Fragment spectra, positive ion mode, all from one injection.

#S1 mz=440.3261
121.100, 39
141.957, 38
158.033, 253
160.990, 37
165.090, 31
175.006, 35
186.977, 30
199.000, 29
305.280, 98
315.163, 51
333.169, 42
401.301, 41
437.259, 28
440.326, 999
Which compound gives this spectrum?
No annotation. It comes off at 6.9 min.

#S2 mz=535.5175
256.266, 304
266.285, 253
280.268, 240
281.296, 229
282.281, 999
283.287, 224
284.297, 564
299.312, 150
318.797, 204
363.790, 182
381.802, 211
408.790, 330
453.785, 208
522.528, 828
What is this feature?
Unassigned. It comes off at 9.9 min.

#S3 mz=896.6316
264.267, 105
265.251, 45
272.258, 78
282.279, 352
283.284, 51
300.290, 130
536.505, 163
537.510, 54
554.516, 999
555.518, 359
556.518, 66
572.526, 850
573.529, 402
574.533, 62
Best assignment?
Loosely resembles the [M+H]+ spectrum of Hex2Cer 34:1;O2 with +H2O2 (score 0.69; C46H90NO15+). Precursor loses C12H20O10 to 572.526. It comes off at 7.7 min.

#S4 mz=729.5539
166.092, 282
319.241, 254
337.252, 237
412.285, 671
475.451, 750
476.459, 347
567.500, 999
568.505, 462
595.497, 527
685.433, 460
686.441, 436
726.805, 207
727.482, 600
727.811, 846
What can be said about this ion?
Precursor loses C6H10O5 to 567.500. It comes off at 8.2 min.

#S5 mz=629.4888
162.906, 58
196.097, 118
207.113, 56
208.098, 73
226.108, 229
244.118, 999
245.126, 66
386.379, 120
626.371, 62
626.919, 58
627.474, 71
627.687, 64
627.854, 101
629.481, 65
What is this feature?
Tentative composition C38H70KO4+. Another ion of the same compound would help confirm this. Much of the strong signal is not assigned to this ion. It comes off at 7.9 min.

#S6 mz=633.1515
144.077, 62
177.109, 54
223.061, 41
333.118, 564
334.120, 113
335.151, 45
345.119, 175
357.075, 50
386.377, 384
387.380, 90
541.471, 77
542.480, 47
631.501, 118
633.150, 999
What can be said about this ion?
Likely siloxane background ion. This scan alone may not settle the call. (p = 0.93). It comes off at 7.7 min.

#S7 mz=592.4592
102.067, 131
126.055, 530 C6H8NO2+
138.054, 999 C7H8NO2+
139.056, 187
142.938, 274
144.067, 297
168.064, 489 C8H10NO3+
186.075, 614 C8H12NO4+
204.086, 632 C8H14NO5+
310.311, 178 C20H40NO+
577.535, 143
589.439, 270
590.456, 262
590.523, 158
Identity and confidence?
Tentative composition C35H62NO6+. (p = 0.54). It comes off at 7.1 min.

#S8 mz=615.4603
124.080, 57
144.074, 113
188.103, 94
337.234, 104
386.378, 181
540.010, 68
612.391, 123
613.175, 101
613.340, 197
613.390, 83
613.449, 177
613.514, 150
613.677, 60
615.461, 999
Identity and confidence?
Tentative composition C36H64NaO6+. This scan alone may not settle the call. It comes off at 7.4 min.

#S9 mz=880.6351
266.285, 48 C18H36N+
272.259, 71 C16H34NO2+
284.295, 124 C18H38NO+
285.297, 21
302.305, 26
520.510, 60 C34H66NO2+
521.513, 28
538.521, 999 C34H68NO3+
539.523, 394
540.529, 55
556.530, 800 C34H70NO4+
557.533, 269
558.536, 56
Annotation?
Tentative composition C46H90NO14+. Another ion of the same compound would help confirm this. (p = 0.72). It comes off at 8.3 min.

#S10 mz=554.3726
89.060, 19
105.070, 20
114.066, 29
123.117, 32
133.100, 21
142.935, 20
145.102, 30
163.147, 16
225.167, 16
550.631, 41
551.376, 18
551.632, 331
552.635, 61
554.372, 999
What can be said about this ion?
Low-mass fragments fit 123.117 C9H15+, 89.060 C4H9O2+. It comes off at 7.8 min.
